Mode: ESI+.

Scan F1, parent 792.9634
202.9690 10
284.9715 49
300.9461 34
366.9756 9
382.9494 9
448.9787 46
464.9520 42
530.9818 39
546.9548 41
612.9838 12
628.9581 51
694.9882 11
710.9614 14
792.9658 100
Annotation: Reads as salt cluster ion (C16H27O20PNa8K+). (p = 0.93). Retention 0.4 min.

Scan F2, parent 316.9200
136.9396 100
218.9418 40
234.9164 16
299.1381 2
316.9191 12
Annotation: Reads as salt cluster ion (C4H9O8PNaK2+). (p = 0.97). Retention 0.5 min.

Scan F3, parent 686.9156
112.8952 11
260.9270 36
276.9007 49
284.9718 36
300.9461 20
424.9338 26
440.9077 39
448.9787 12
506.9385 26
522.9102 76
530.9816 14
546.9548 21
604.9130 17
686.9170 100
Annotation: Likely inorganic or metal-containing ion. (p = 0.80). Retention 0.4 min.

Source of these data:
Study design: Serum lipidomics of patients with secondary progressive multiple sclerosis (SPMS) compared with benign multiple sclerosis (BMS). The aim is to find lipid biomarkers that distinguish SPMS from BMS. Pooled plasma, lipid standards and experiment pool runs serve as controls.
Preparation in this study: Serum lipid extraction.
Sample: method: LC-QTOF positive mode; run type: pooled QC
Project: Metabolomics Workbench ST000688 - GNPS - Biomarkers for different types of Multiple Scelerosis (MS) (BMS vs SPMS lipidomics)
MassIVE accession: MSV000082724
